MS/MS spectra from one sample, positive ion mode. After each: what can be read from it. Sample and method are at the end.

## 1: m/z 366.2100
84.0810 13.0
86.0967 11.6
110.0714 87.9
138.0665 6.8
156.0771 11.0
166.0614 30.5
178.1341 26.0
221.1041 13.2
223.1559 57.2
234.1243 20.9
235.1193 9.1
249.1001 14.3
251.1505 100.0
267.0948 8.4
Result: Low-mass fragments fit 156.0771 C6H10N3O2+, 138.0665 C6H8N3O+, 110.0714 C5H8N3+, 86.0967 C5H12N+, 84.0810 C5H10N+. Commonly read as 110.0714 (histidine immonium), though other structures fit. Formula: undetermined. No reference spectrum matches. Retention 0.7 min.

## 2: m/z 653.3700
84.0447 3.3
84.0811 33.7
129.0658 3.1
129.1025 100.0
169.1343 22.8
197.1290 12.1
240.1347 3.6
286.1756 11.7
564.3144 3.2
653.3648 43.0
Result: Low-mass fragments fit 169.1343 C9H17N2O+, 129.1025 C6H13N2O+, 84.0811 C5H10N+. Commonly read as 84.0811 (lysine or pipecolate immonium), though other structures fit. Formula: undetermined. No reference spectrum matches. Retention 0.8 min.

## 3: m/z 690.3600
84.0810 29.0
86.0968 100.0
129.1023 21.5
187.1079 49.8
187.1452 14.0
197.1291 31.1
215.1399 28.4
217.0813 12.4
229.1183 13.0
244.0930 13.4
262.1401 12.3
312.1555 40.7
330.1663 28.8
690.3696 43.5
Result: Low-mass fragments fit 129.1023 C6H13N2O+, 86.0968 C5H12N+, 84.0810 C5H10N+. Commonly read as 86.0968 (leucine or isoleucine immonium), 84.0810 (lysine or pipecolate immonium), though other structures fit. Ranked ion formulas (unconfirmed): C35H52N3O11+ (100% of fragment height). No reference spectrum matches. Retention 1.0 min.

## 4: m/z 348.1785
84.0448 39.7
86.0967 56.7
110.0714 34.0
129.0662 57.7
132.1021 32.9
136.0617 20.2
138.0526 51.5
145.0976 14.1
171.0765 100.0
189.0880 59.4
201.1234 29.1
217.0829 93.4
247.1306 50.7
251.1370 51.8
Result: Low-mass fragments fit 171.0765 C7H11N2O3+, 145.0976 C6H13N2O2+, 132.1021 C6H14NO2+, 129.0662 C5H9N2O2+, 110.0714 C5H8N3+, 86.0967 C5H12N+, 84.0448 C4H6NO+. Commonly read as 110.0714 (histidine immonium), 86.0967 (leucine or isoleucine immonium), 84.0448 (glutamate or glutamine fragment), though other structures fit. Formula: undetermined. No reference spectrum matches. Retention 1.0 min.

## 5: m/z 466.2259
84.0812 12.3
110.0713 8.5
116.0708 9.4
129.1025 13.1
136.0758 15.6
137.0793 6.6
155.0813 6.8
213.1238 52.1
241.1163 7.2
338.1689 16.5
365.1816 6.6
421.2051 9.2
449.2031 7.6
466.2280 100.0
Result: Ion C19H33N5NaO7+, likely [M+Na]+ of C19H33N5O7; structure open. Retention 1.4 min.
Peak formulas, by exact mass: 84.0812 = C5H10N+ | 110.0713 = C5H8N3+ | 116.0708 = C5H10NO2+ | 129.1025 = C6H13N2O+ | 136.0758 = C8H10NO+ | 155.0813 = C7H11N2O2+ | 213.1238 = C10H17N2O3+ | 241.1163 = C9H18N2NaO4+ | 421.2051 = C18H30N4NaO6+ (loss of CH3NO) | 449.2031 = C19H30N4NaO7+ (loss of NH3) | 466.2280 = precursor

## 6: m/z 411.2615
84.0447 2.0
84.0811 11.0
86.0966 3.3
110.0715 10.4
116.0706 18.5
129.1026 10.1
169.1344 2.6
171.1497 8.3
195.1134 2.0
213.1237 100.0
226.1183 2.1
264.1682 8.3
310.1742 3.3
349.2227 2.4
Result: [M+H]+ of C20H34N4O5; a weak lead is CC(C)C(N)C(=O)NC(C(=O)N1CCCC1C(=O)N1CCCC1C(=O)O)C(C)C or something close to it. Retention 1.5 min.
Chance of each structure for C20H34N4O5 [M+H]+: CC(C)C(N)C(=O)NC(C(=O)N1CCCC1C(=O)N1CCCC1C(=O)O)C(C)C (69%) | other (31%)
Peak formulas, by exact mass: 84.0811 = C5H10N+ | 110.0715 = C5H8N3+ | 116.0706 = C5H10NO2+ | 129.1026 = C6H13N2O+ | 171.1497 = C9H19N2O+ | 213.1237 = C10H17N2O3+

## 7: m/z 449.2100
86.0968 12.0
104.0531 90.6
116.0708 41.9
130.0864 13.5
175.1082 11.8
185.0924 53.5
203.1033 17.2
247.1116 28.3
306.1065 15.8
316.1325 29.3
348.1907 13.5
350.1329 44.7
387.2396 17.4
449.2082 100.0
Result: Low-mass fragments fit 130.0864 C6H12NO2+, 116.0708 C5H10NO2+, 86.0968 C5H12N+. Ranked ion formulas (unconfirmed): C23H33N2O5S+ (86% of fragment height). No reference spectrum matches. Retention 1.5 min.

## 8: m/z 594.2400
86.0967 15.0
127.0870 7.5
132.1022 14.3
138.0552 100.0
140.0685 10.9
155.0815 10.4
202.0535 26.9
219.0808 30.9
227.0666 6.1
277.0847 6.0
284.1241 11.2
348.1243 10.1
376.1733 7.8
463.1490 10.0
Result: Low-mass fragments fit 138.0552 C7H8NO2+, 132.1022 C6H14NO2+, 127.0870 C6H11N2O+, 86.0967 C5H12N+. Commonly read as 86.0967 (leucine or isoleucine immonium), though other structures fit. Formula: undetermined. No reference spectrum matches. Retention 1.5 min.

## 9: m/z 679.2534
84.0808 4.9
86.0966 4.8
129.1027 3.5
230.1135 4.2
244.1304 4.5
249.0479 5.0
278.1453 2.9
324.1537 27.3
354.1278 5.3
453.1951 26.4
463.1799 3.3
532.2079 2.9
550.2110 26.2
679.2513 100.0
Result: Precursor loses C5H7NO3 to 550.2110. Low-mass fragments fit 129.1027 C6H13N2O+, 86.0966 C5H12N+, 84.0808 C5H10N+. Commonly read as 86.0966 (leucine or isoleucine immonium), 84.0808 (lysine or pipecolate immonium), though other structures fit. Formula: undetermined. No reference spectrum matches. Retention 1.8 min.

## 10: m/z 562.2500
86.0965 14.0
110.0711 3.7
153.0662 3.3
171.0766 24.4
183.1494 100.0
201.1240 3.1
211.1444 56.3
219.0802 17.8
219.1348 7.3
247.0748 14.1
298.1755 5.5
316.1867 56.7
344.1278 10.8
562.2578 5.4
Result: Low-mass fragments fit 171.0766 C7H11N2O3+, 86.0965 C5H12N+. Formula: undetermined. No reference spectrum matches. Retention 1.9 min.

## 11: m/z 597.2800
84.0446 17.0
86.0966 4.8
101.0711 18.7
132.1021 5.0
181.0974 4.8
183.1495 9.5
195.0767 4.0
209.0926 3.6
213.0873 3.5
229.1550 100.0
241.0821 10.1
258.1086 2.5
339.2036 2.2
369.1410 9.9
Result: Low-mass fragments fit 132.1021 C6H14NO2+, 101.0711 C4H9N2O+, 84.0446 C4H6NO+. Commonly read as 84.0446 (glutamate or glutamine fragment), though other structures fit. Formula: undetermined. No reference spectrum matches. Retention 2.0 min.

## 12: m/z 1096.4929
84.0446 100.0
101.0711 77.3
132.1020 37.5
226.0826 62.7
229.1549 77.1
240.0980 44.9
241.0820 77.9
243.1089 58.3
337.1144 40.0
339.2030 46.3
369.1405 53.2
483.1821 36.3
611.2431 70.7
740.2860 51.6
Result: Low-mass fragments fit 132.1020 C6H14NO2+, 101.0711 C4H9N2O+, 84.0446 C4H6NO+. Commonly read as 84.0446 (glutamate or glutamine fragment), though other structures fit. Formula: undetermined. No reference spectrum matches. Retention 2.0 min.

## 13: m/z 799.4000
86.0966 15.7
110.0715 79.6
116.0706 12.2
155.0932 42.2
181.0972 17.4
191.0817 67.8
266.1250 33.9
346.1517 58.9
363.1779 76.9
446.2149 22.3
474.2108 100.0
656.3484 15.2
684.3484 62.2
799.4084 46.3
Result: Low-mass fragments fit 155.0932 C6H11N4O+, 116.0706 C5H10NO2+, 110.0715 C5H8N3+, 86.0966 C5H12N+. Commonly read as 110.0715 (histidine immonium), 86.0966 (leucine or isoleucine immonium), though other structures fit. Formula: undetermined. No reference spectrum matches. Retention 2.2 min.

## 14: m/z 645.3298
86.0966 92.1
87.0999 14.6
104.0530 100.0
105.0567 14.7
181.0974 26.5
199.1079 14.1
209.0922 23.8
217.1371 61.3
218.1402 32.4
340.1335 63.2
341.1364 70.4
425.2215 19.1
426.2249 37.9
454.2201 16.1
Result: Ion C28H49N6O9S+, likely [M+H]+ of C28H48N6O9S; structure open. Class: Polypeptides. Retention 2.5 min.
Chance of each structure for C28H48N6O9S [M+H]+: CCC(C)C(NC(=O)C(CCSC)NC(=O)C1CCCN1C(=O)C(N)CCC(=O)O)C(=O)NCC(=O)NC(C(=O)O)C(C)C (30%) | CSCCC(NC(=O)C1CCCN1C(=O)C(N)CCC(=O)O)C(=O)NC(CC(C)C)C(=O)NCC(=O)NC(C(=O)O)C(C)C (in silico) (6%) | other (64%)
Peak formulas, by exact mass: 86.0966 = C5H12N+ | 104.0530 = C4H10NS+ | 181.0974 = C9H13N2O2+ | 199.1079 = C9H15N2O3+ | 209.0922 = C10H13N2O3+ | 217.1371 = C10H21N2OS+ | 218.1402 = C11H16N5+ | 426.2249 = C20H32N3O7+ | 454.2201 = C21H32N3O8+

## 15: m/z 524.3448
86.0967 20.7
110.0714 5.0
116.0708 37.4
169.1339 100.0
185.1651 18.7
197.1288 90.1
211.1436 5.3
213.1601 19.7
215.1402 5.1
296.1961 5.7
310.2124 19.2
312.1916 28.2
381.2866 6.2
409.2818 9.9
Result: [M+H]+ of C26H45N5O6; a weak lead is CC(C)CC(NC(=O)C(N)C(C)C)C(=O)N1CCCC1C(=O)NC(C(=O)N1CCCC1C(=O)O)C(C)C or something close to it. Class: Polypeptides. Retention 2.5 min.
Chance of each structure for C26H45N5O6 [M+H]+: CC(C)CC(NC(=O)C(N)C(C)C)C(=O)N1CCCC1C(=O)NC(C(=O)N1CCCC1C(=O)O)C(C)C (59%) | CCC(C)C(NC(=O)C(N)C(C)C)C(=O)N1CCCC1C(=O)NC(C(=O)N1CCCC1C(=O)O)C(C)C (in silico) (3%) | other (38%)
Peak formulas, by exact mass: 86.0967 = C5H12N+ | 110.0714 = C5H8N3+ | 116.0708 = C5H10NO2+ | 169.1339 = C9H17N2O+ | 185.1651 = C10H21N2O+ | 197.1288 = C10H17N2O2+ | 211.1436 = C11H19N2O2+ | 213.1601 = C11H21N2O2+ | 215.1402 = C10H19N2O3+ | 296.1961 = C15H26N3O3+ | 310.2124 = C16H28N3O3+ | 312.1916 = C15H26N3O4+ | 381.2866 = C20H37N4O3+ | 409.2818 = C21H37N4O4+

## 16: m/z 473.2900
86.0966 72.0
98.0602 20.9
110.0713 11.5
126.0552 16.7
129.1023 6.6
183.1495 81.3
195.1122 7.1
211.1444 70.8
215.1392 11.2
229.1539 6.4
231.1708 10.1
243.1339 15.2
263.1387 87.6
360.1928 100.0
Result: Low-mass fragments fit 129.1023 C6H13N2O+, 126.0552 C6H8NO2+, 110.0713 C5H8N3+, 98.0602 C5H8NO+, 86.0966 C5H12N+. Commonly read as 86.0966 (leucine or isoleucine immonium), though other structures fit. Formula: undetermined. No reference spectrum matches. Retention 2.5 min.

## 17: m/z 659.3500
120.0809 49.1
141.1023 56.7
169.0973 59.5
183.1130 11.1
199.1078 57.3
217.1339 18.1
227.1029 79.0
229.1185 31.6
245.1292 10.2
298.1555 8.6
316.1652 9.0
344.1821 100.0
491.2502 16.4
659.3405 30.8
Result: Low-mass fragments fit 169.0973 C8H13N2O2+, 141.1023 C7H13N2O+, 120.0809 C8H10N+. Commonly read as 120.0809 (phenylalanine immonium), though other structures fit. Formula: undetermined. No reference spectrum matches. Retention 2.6 min.

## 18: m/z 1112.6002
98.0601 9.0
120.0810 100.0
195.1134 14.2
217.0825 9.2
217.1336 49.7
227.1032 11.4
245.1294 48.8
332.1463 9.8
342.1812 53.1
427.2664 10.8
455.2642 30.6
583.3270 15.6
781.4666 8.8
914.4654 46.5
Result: Low-mass fragments fit 120.0810 C8H10N+, 98.0601 C5H8NO+. Commonly read as 120.0810 (phenylalanine immonium), though other structures fit. Formula: undetermined. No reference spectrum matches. Retention 2.9 min.

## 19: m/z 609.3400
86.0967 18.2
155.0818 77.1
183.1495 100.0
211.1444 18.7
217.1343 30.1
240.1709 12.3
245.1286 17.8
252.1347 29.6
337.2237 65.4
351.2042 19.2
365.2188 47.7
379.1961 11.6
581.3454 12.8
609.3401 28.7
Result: Best ion formula, uncertain: C32H45N6O6+. Retention 3.0 min.
Peak formulas, by exact mass: 86.0967 = C5H12N+ | 155.0818 = C7H11N2O2+ | 183.1495 = C10H19N2O+ | 211.1444 = C11H19N2O2+ | 217.1343 = C13H17N2O+ | 240.1709 = C12H22N3O2+ | 245.1286 = C14H17N2O2+ | 252.1347 = C12H18N3O3+ | 337.2237 = C17H29N4O3+ | 351.2042 = C17H27N4O4+ | 365.2188 = C18H29N4O4+ | 581.3454 = C31H45N6O5+ (loss of CO) | 609.3401 = precursor

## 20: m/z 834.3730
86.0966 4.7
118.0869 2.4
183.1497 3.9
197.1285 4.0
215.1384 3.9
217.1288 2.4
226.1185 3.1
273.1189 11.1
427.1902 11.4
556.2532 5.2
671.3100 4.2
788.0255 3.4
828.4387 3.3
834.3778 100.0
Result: Low-mass fragments fit 118.0869 C5H12NO2+, 86.0966 C5H12N+. Commonly read as 86.0966 (leucine or isoleucine immonium), though other structures fit. Formula: undetermined. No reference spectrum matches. Retention 3.0 min.

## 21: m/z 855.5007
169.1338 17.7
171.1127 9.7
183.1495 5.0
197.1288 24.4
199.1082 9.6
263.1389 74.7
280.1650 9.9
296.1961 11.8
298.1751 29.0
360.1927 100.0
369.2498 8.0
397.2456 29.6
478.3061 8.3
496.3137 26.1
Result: [M+H]+ of C43H66N8O10; a weak lead is CC(C)C(NC(=O)C(NC(=O)C1CCCN1C(=O)C(N)C(C)O)C(C)C)C(=O)NC(C(=O)N1CCCC1C(=O)N1CCCC1C(=O)NC(Cc1ccccc1)C(=O)O)C(C)C or something close to it. Class: Polypeptides. Retention 3.0 min.
Chance of each structure for C43H66N8O10 [M+H]+: CC(C)C(NC(=O)C(NC(=O)C1CCCN1C(=O)C(N)C(C)O)C(C)C)C(=O)NC(C(=O)N1CCCC1C(=O)N1CCCC1C(=O)NC(Cc1ccccc1)C(=O)O)C(C)C (64%) | other (36%)
Peak formulas, by exact mass: 169.1338 = C9H17N2O+ | 171.1127 = C8H15N2O2+ | 183.1495 = C10H19N2O+ | 197.1288 = C10H17N2O2+ | 199.1082 = C9H15N2O3+ | 263.1389 = C14H19N2O3+ | 478.3061 = C29H40N3O3+

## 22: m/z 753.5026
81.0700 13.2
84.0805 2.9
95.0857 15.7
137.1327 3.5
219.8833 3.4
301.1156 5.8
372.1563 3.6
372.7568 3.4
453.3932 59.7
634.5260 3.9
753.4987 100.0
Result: Low-mass fragments fit 137.1327 C10H17+, 95.0857 C7H11+, 81.0700 C6H9+. Formula: undetermined. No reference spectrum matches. Retention 5.1 min.

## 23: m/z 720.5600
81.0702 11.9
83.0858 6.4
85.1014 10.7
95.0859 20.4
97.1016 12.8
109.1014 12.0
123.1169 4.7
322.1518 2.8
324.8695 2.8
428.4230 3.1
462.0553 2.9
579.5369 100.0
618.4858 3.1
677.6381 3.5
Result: Low-mass fragments fit 109.1014 C8H13+, 97.1016 C7H13+, 95.0859 C7H11+, 85.1014 C6H13+, 83.0858 C6H11+, 81.0702 C6H9+. Ranked ion formulas (unconfirmed): C39H78NO10+ (74% of fragment height). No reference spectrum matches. Retention 5.3 min.

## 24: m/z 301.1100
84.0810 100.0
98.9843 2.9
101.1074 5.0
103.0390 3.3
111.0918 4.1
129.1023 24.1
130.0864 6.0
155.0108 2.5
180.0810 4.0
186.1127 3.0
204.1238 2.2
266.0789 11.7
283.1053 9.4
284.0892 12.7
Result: Low-mass fragments fit 101.1074 C5H13N2+, 84.0810 C5H10N+. Commonly read as 84.0810 (lysine or pipecolate immonium), though other structures fit. Formula: undetermined. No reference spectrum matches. Retention 5.5 min.

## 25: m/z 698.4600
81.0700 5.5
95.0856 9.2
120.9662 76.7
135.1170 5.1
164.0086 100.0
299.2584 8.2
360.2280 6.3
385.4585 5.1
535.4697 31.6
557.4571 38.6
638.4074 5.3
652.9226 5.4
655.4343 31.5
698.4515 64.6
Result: Low-mass fragments fit 135.1170 C10H15+, 95.0856 C7H11+, 81.0700 C6H9+. Formula: undetermined. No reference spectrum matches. Retention 5.6 min.

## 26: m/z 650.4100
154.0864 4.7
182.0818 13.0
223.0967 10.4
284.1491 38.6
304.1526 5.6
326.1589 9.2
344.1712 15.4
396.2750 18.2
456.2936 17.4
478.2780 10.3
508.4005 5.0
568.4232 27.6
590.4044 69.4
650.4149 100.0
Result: Low-mass fragments fit 154.0864 C8H12NO2+. Ranked ion formulas (unconfirmed): C32H60NO12+ (97% of fragment height). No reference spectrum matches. Retention 5.8 min.

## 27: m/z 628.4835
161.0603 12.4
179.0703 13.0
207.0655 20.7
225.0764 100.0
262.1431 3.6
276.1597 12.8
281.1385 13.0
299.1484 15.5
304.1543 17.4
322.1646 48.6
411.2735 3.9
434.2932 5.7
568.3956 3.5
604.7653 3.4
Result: Ranked ion formulas (unconfirmed): C32H72NO6P2+ (81% of fragment height). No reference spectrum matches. Retention 6.1 min.

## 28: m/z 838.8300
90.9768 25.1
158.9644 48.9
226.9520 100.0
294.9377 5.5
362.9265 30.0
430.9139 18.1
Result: Reads as salt cluster ion (C9H8O17F12P2Na7+). Retention 7.6 min.

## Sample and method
Organism: Bacillus subtilis
Mass spectrometer: Q Exactive
Sample metadata: medium: LB; material: whole cells
Title: Bacilus subtilis fungus interaction II
